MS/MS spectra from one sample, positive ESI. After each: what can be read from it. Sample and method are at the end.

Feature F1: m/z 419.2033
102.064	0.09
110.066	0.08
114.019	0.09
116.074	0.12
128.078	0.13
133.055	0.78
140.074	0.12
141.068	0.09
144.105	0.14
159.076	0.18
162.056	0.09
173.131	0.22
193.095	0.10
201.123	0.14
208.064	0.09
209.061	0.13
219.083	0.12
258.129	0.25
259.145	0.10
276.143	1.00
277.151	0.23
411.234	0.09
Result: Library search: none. No confident formula. Fragments with one fitting formula: 114.019 C4H4NO3+. It comes off at 2.4 min.

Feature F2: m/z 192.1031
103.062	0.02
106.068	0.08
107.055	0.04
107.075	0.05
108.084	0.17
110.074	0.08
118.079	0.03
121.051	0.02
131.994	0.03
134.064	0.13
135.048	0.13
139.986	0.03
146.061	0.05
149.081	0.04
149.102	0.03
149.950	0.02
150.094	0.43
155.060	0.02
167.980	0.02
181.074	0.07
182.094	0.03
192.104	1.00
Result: Tentative composition C11H14NO2+. This scan alone may not settle the call. It comes off at 2.4 min.

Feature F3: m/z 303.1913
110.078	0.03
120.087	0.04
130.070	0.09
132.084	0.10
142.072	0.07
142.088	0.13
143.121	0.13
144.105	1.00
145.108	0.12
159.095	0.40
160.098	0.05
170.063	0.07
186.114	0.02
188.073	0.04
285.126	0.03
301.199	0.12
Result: Tentative composition C14H27N2O5+. This scan alone may not settle the call. Some main peaks are unassigned, so the spectrum may be mixed. It comes off at 2.7 min.

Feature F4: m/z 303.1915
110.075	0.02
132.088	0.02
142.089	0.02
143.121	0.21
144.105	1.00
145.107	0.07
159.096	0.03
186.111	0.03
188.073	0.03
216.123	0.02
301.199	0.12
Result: Tentative composition C14H27N2O5+. Some main peaks are unassigned, so the spectrum may be mixed. It comes off at 2.8 min.

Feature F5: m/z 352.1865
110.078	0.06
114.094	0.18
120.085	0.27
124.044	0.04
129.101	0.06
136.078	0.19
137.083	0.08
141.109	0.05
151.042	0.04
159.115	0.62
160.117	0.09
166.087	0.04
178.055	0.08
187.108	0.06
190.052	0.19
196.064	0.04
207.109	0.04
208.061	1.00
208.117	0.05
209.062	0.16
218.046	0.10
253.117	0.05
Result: Likely formula C17H25N3O5 ([M+H]+, ion C17H26N3O5+). Confidence 0.83. It comes off at 2.7 min.
Annotated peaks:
159.115: C7H15N2O2+ (loss of C10H11NO3)
166.087: C9H12NO2+ (loss of C8H14N2O3)
187.108: C8H15N2O3+ (loss of C9H11NO2)
208.061: C10H10NO4+ (loss of C7H16N2O)

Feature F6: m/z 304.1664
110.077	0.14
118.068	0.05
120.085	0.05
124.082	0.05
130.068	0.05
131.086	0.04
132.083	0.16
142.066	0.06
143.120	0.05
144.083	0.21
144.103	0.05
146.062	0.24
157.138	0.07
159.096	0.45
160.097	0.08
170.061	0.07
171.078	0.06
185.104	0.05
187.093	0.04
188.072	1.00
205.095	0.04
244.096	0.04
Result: The ion is C16H22N3O3+. This scan alone may not settle the call. Some main peaks are unassigned, so the spectrum may be mixed. It comes off at 2.4 min.

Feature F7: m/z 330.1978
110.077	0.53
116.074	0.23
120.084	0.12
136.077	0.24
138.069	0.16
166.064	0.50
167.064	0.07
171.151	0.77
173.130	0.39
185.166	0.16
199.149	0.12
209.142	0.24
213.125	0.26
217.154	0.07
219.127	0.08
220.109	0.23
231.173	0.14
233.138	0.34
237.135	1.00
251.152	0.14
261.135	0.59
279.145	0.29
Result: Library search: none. No confident formula. Fragments with one fitting formula: 171.151 C9H19N2O+, 136.077 C8H10NO+. Often a marker: 136.077 (tyrosine immonium); isomers are possible. It comes off at 2.7 min.

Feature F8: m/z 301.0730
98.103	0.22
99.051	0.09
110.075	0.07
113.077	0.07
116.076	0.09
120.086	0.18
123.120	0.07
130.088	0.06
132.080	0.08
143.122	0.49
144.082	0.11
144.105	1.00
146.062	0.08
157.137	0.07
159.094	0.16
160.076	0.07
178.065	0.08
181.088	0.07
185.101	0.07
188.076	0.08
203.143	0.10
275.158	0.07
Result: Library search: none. No confident formula. Fragments with one fitting formula: 144.082 C10H10N+, 130.088 C6H12NO2+. It comes off at 2.4 min.

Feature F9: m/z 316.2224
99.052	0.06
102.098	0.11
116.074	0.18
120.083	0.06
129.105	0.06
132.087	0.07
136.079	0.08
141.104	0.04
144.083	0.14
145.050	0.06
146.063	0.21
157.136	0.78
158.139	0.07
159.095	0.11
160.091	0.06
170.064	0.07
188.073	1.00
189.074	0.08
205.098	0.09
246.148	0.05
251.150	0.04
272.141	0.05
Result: Tentative composition C15H30N3O4+. This scan alone may not settle the call. Some main peaks are unassigned, so the spectrum may be mixed. It comes off at 2.8 min.

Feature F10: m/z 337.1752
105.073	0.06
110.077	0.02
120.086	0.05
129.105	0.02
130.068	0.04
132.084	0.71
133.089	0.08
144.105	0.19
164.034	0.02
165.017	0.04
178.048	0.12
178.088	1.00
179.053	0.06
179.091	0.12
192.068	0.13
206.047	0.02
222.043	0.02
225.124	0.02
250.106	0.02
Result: Tentative composition C17H25N2O5+. This scan alone may not settle the call. It comes off at 2.8 min.

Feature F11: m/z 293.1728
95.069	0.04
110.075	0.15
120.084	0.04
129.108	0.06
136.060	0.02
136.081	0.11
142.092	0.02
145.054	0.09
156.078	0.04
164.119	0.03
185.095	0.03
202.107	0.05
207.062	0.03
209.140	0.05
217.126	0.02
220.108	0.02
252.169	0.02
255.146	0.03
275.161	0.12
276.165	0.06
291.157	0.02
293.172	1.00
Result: Tentative composition C15H26NaO4+. This scan alone may not settle the call. It comes off at 2.8 min.

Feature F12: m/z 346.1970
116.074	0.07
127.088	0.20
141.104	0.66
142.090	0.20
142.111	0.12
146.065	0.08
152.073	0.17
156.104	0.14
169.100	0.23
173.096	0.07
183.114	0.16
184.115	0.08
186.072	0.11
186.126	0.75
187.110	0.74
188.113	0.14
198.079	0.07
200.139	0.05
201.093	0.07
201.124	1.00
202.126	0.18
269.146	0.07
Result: Tentatively Leu-Asp-Val, CC(C)CC(N)C(=O)NC(CC(=O)O)C(=O)NC(C(=O)O)C(C)C or a related isomer (C15H27N3O6, [M+H]+). Confidence 0.51. It comes off at 2.3 min.
Possible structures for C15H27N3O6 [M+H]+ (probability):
Leu-Asp-Val, CC(C)CC(N)C(=O)NC(CC(=O)O)C(=O)NC(C(=O)O)C(C)C (0.07)
Asp-Leu-Val, CC(C)CC(NC(=O)C(N)CC(=O)O)C(=O)NC(C(=O)O)C(C)C (0.04)
Asp-Val-Leu, CC(C)CC(NC(=O)C(NC(=O)C(N)CC(=O)O)C(C)C)C(=O)O (0.04)
Asp-Ile-Val, CCC(C)C(NC(=O)C(N)CC(=O)O)C(=O)NC(C(=O)O)C(C)C (0.03)
other (0.82)
Annotated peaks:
127.088: C6H11N2O+
141.104: C7H13N2O+
156.104: C8H14NO2+ (loss of C7H14N2O4)
183.114: C9H15N2O2+ (loss of C6H13NO4)
187.110: C8H15N2O3+ (loss of C7H13NO3)
198.079: C9H12NO4+ (loss of C6H16N2O2)
201.093: C13H13O2+ (loss of C2H15N3O4)
201.124: C9H17N2O3+ (loss of C6H11NO3)

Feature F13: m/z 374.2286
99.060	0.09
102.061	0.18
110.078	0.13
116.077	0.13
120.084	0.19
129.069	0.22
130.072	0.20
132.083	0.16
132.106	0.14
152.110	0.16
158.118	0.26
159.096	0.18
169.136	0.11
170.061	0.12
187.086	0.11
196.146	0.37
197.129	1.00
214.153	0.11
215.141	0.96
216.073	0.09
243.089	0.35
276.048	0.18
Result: Tentative composition C17H32N3O6+. This scan alone may not settle the call. Confidence 0.78. It comes off at 2.7 min.
Annotated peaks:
158.118: C8H16NO2+
170.061: C11H8NO+
187.086: C11H11N2O+ (loss of C6H21NO5)
196.146: C10H18N3O+ (loss of C7H14O5)
197.129: C10H17N2O2+ (loss of C7H15NO4)
215.141: C10H19N2O3+ (loss of C7H13NO3)
243.089: C11H15O6+ (loss of C6H17N3)

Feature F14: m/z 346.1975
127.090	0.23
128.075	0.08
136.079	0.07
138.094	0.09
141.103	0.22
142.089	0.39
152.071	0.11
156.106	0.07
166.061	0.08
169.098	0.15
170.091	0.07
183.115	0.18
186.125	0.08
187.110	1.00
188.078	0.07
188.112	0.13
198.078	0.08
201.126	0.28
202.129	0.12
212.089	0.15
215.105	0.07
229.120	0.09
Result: Tentative composition C15H28N3O6+. Confidence 0.59. It comes off at 2.5 min.
Possible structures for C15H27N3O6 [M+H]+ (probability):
Leu-Asp-Val, CC(C)CC(N)C(=O)NC(CC(=O)O)C(=O)NC(C(=O)O)C(C)C (0.14)
Val-Asp-Ile, CCC(C)C(NC(=O)C(CC(=O)O)NC(=O)C(N)C(C)C)C(=O)O (0.08)
Asp-Val-Leu, CC(C)CC(NC(=O)C(NC(=O)C(N)CC(=O)O)C(C)C)C(=O)O (0.06)
Asp-Val-Ile, CCC(C)C(NC(=O)C(NC(=O)C(N)CC(=O)O)C(C)C)C(=O)O (0.04)
Asp-Ile-Val, CCC(C)C(NC(=O)C(N)CC(=O)O)C(=O)NC(C(=O)O)C(C)C (0.03)
other (0.65)
Annotated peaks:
141.103: C7H13N2O+
152.071: C8H10NO2+ (loss of C7H18N2O4)
166.061: C7H8N3O2+ (loss of C8H20O4)
169.098: C8H13N2O2+ (loss of C7H15NO4)
183.115: C9H15N2O2+ (loss of C6H13NO4)
186.125: C8H16N3O2+ (loss of C7H12O4)
187.110: C8H15N2O3+ (loss of C7H13NO3)
198.078: C9H12NO4+ (loss of C6H16N2O2)
201.126: C9H17N2O3+ (loss of C6H11NO3)
212.089: C5H14N3O6+ (loss of C10H14)
215.105: C9H15N2O4+ (loss of C6H13NO2)
229.120: C10H17N2O4+ (loss of C5H11NO2)

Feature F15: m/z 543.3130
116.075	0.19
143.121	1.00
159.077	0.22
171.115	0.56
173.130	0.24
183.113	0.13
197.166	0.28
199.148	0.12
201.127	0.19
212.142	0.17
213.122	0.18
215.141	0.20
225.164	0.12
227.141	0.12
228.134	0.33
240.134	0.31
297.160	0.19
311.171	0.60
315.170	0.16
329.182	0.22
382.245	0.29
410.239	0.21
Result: Likely formula C24H42N6O8 ([M+H]+, ion C24H43N6O8+). Confidence 0.93. It comes off at 2.8 min.
Annotated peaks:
159.077: C6H11N2O3+
171.115: C8H15N2O2+
173.130: C8H17N2O2+
183.113: C9H15N2O2+
197.166: C11H21N2O+
201.127: C14H17O+
213.122: C8H15N5O2+•
215.141: C10H19N2O3+
225.164: C17H21+
227.141: C11H19N2O3+

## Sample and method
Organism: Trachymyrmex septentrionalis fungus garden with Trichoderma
MS platform: impact
Material: fungus garden
Treatment: Trichoderma sp. JKS1884
Extract: dichloromethane-methanol 2:1
Title: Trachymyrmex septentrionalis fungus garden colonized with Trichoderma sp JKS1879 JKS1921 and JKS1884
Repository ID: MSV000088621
